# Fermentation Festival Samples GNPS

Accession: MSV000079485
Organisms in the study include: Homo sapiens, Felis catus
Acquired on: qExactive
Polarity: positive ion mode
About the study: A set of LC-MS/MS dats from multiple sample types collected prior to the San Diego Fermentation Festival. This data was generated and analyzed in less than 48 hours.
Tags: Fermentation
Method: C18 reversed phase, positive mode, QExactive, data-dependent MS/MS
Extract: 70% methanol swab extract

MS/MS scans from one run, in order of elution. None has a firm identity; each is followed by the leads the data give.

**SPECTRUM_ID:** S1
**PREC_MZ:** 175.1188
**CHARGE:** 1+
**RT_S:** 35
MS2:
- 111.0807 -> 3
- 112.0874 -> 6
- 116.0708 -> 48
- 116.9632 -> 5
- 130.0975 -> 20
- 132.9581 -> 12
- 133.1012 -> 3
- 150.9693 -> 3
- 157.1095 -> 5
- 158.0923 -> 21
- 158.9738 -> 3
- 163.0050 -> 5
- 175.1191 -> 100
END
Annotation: Low-mass fragments fit 158.0923 C6H12N3O2+, 130.0975 C5H12N3O+, 116.0708 C5H10NO2+. Formula: undetermined. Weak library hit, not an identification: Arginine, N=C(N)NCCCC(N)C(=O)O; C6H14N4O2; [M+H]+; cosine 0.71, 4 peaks.

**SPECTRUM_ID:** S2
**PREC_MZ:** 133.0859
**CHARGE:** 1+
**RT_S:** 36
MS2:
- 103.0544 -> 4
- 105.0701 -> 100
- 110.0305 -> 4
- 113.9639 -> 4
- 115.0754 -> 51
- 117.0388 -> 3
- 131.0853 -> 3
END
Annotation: Low-mass fragments fit 115.0754 C6H11O2+. Formula: undetermined. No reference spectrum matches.

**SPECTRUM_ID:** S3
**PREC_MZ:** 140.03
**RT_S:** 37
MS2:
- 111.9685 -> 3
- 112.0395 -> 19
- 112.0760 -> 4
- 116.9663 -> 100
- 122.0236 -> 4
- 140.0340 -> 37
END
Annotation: Reads as inorganic or metal-containing ion. (p = 0.80)

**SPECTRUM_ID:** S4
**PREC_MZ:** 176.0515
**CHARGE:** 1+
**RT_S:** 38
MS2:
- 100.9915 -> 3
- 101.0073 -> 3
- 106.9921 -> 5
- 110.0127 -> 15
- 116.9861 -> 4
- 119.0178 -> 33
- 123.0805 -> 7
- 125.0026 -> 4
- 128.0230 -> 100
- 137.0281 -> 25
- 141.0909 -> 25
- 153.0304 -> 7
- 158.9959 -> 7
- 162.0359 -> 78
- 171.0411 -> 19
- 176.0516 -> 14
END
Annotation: Formula: undetermined. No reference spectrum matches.

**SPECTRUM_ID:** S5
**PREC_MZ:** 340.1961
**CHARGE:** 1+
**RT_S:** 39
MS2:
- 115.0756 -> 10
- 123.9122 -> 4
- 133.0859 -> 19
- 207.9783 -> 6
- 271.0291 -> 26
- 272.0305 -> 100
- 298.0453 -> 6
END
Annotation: Low-mass fragments fit 133.0859 C6H13O3+, 115.0756 C6H11O2+. Formula: undetermined. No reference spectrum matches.

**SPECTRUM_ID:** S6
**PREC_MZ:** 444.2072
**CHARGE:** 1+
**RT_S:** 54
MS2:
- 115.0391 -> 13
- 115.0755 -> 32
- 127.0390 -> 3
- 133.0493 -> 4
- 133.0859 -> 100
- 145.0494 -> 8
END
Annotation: Low-mass fragments fit 133.0859 C6H13O3+, 115.0755 C6H11O2+, 115.0391 C5H7O3+. Formula: undetermined. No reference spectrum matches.

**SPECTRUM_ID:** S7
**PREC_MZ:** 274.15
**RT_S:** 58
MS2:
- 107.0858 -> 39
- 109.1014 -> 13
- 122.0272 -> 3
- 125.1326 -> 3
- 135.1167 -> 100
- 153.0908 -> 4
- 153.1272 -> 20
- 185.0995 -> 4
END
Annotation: Formula: undetermined. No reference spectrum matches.

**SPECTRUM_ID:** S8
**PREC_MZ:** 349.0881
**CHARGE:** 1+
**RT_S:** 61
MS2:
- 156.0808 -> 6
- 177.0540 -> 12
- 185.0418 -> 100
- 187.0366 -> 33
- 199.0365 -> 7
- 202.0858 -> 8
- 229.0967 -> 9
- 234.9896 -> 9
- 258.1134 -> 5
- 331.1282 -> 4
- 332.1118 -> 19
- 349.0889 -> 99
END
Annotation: Formula: undetermined. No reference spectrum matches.
